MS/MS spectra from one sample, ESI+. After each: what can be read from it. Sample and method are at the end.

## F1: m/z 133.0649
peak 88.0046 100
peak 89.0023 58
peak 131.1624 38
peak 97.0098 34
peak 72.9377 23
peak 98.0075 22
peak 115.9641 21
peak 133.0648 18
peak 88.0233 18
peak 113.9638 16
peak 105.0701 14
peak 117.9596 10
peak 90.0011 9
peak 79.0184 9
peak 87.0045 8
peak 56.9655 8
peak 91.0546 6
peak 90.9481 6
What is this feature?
Best ion formula, uncertain: C9H9O+. This spectrum alone may not be enough to confirm it. Some main peaks are unassigned, so the spectrum may be mixed. tR 15.7 min.

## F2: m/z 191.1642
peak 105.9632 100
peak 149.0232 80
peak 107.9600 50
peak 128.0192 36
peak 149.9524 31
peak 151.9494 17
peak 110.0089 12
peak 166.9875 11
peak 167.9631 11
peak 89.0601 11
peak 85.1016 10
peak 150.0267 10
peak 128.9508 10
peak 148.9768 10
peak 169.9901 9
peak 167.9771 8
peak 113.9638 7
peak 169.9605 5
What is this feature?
Best ion formula, uncertain: C10H23O3+. This spectrum alone may not be enough to confirm it. Some main peaks are unassigned, so the spectrum may be mixed. tR 15.9 min.

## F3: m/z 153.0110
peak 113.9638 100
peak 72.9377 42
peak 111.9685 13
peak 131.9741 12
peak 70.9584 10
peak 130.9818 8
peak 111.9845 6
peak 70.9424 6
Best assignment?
Reads as inorganic or metal-containing ion. tR 15.6 min.

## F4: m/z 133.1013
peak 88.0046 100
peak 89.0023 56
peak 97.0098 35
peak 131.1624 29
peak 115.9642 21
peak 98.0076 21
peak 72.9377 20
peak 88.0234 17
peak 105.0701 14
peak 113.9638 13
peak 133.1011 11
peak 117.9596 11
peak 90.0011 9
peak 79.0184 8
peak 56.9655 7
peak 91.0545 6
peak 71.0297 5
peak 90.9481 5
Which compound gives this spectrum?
Best ion formula, uncertain: C10H13+. This spectrum alone may not be enough to confirm it. Some main peaks are unassigned, so the spectrum may be mixed. tR 15.9 min.

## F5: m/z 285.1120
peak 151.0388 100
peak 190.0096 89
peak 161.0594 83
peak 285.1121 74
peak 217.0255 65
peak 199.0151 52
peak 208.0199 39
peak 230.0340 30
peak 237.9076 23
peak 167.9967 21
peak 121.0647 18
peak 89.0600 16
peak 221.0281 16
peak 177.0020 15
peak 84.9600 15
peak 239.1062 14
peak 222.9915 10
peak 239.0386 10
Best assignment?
Ion C17H17O4+, likely [M+H]+ of C17H16O4; structure open. Some main peaks are unassigned, so the spectrum may be mixed. tR 15.8 min.

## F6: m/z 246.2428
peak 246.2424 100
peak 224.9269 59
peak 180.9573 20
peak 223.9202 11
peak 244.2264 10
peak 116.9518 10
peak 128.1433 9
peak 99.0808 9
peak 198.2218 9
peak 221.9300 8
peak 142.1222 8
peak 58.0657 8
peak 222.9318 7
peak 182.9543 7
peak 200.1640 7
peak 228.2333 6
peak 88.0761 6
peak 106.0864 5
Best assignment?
Best ion formula, uncertain: C14H32NO2+. tR 15.8 min.

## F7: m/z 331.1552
peak 212.1179 100 "C13H14N3+ (loss of C7H5NO)"
peak 98.9845 63
peak 119.0605 31 "C7H7N2+"
peak 94.0655 21 "C6H8N+"
peak 237.9081 18
peak 195.0920 18 "C13H11N2+ (loss of C7H8N2O)"
peak 213.1214 17
peak 238.0975 16 "C14H12N3O+ (loss of C6H7N)"
peak 191.0702 14
peak 167.0336 12
peak 84.9601 11
peak 137.0710 10 "C7H9N2O+ (loss of C13H10N2)"
peak 329.1004 5
peak 219.8974 5
peak 331.1536 5 "precursor"
peak 239.1003 4
peak 241.0959 4
What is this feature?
Best ion formula, uncertain: C20H19N4O+. Class: Benzene and substituted derivatives. tR 15.9 min.
Possible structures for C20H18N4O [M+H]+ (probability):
1-(N,N'-diphenylcarbamimidoyl)-3-phenylurea, O=C(NC(=Nc1ccccc1)Nc1ccccc1)Nc1ccccc1 (0.33)
not listed (0.67)

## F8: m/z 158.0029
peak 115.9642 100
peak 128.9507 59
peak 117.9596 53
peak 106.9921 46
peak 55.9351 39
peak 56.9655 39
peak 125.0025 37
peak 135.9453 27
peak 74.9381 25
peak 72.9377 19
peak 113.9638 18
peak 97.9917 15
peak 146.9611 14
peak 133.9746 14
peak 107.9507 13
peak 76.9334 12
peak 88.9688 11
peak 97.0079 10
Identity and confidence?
Reads as inorganic or metal-containing ion. tR 15.6 min.

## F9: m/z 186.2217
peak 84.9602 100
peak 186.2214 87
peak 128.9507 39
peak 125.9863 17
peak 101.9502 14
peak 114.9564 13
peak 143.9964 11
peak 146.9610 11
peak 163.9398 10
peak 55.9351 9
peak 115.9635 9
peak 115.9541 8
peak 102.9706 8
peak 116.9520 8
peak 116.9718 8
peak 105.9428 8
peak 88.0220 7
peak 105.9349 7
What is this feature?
Reads as inorganic or metal-containing ion. tR 15.9 min.

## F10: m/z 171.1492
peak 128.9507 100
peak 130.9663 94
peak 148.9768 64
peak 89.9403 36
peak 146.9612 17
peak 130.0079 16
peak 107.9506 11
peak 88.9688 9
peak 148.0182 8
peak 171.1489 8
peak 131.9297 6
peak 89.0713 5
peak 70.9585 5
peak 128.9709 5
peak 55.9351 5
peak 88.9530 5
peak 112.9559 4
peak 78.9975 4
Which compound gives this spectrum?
Best ion formula, uncertain: C9H19N2O+. This spectrum alone may not be enough to confirm it. Some main peaks are unassigned, so the spectrum may be mixed. tR 15.9 min.

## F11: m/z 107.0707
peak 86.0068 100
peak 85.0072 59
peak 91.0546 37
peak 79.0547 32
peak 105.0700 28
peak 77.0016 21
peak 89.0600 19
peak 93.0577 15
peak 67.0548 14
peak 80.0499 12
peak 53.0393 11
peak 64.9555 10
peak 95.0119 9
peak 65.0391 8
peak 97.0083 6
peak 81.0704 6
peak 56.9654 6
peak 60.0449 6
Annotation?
Losses from the precursor: H2O to 89.0600, 3 H2O to 53.0393. Small ions: 89.0600 C4H9O2+, 60.0449 C2H6NO+. No formula scored well. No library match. tR 15.8 min.

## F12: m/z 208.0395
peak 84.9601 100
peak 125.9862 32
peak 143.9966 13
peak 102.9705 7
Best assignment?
Probably not a sample metabolite as such: calcium adduct ion, CaC7H10N3O2+. tR 15.9 min.

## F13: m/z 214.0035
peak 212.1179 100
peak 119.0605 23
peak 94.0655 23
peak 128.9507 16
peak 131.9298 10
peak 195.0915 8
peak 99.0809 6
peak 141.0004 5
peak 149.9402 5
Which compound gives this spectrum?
No formula scored well. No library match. tR 15.6 min.

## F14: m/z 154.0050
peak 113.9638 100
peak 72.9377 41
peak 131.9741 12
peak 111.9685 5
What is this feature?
Reads as inorganic or metal-containing ion. tR 15.6 min.

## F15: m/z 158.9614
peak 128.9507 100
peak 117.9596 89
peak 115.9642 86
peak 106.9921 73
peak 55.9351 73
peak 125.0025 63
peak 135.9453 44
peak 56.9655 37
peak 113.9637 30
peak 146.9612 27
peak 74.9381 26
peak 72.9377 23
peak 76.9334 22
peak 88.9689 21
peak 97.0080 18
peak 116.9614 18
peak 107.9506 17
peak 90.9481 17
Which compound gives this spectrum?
Reads as inorganic or metal-containing ion. tR 15.8 min.

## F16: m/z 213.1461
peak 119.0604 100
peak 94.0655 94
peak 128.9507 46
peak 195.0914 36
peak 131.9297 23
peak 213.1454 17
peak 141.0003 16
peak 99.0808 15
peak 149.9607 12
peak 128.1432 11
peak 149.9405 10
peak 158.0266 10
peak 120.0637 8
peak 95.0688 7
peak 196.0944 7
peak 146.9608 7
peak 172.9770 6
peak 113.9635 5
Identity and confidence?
No formula scored well. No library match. tR 15.8 min.

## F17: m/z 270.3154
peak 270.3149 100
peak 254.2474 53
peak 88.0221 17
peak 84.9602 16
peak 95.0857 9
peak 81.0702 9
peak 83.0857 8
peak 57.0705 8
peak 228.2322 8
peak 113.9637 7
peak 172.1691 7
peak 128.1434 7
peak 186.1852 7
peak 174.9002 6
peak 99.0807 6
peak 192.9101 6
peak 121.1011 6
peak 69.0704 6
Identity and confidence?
Best ion formula, uncertain: C18H40N+. tR 15.8 min.

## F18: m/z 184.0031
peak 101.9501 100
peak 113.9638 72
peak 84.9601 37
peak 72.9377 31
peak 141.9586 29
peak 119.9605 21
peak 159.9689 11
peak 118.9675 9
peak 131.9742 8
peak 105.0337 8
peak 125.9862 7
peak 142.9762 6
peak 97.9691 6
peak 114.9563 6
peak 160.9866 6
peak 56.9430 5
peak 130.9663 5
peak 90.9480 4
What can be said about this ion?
Reads as inorganic or metal-containing ion. tR 15.9 min.

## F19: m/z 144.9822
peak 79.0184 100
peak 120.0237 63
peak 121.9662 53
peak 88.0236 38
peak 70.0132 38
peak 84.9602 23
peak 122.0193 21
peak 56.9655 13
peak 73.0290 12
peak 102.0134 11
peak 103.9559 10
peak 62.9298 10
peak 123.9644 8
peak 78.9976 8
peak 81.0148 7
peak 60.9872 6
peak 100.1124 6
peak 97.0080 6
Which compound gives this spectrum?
Losses from the precursor: C2H4O2 to 84.9602. No formula scored well. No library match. tR 15.9 min.

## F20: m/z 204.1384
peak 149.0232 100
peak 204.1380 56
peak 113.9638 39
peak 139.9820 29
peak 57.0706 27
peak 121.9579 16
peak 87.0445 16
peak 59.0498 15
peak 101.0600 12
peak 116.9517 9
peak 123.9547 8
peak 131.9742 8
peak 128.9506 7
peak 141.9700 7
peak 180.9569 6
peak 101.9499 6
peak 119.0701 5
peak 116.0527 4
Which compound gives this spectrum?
No formula scored well. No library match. tR 15.7 min.

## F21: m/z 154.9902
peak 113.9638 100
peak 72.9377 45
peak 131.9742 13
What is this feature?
Reads as inorganic or metal-containing ion. tR 15.7 min.

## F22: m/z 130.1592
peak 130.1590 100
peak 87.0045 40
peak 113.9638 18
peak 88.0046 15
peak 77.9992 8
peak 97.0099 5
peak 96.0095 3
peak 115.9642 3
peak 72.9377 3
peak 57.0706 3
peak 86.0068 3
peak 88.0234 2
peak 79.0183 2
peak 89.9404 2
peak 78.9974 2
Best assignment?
Best ion formula, uncertain: C8H20N+. This scan alone may not settle the call. tR 15.9 min.

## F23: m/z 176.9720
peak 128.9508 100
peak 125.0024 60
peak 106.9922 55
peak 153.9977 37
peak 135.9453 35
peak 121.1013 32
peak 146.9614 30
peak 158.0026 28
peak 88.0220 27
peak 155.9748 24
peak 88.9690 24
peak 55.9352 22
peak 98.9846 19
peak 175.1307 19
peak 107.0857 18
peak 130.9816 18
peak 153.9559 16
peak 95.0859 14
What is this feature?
Losses from the precursor: CH2O to 146.9614. No formula scored well. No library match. tR 15.7 min.

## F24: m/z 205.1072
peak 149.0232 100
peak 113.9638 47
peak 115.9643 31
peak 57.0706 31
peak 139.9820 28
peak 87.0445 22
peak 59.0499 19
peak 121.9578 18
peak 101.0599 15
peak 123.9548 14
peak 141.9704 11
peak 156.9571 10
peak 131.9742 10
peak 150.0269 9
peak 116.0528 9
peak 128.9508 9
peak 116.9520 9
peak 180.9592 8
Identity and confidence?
Ion C9H17O5+, likely [M+H]+ of C9H16O5; structure open. Some main peaks are unassigned, so the spectrum may be mixed. tR 15.7 min.

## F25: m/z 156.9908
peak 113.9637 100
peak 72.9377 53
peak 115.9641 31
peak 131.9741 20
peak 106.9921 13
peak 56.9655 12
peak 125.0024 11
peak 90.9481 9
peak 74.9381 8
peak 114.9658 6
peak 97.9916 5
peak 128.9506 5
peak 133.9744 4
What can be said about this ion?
Reads as inorganic or metal-containing ion. tR 15.6 min.

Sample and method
Source: Nelumbo nucifera
MS platform: Q Exactive
Study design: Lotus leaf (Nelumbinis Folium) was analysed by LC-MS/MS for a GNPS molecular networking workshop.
Method: Q Exactive
Material: leaf
Study: Workshop molecular network
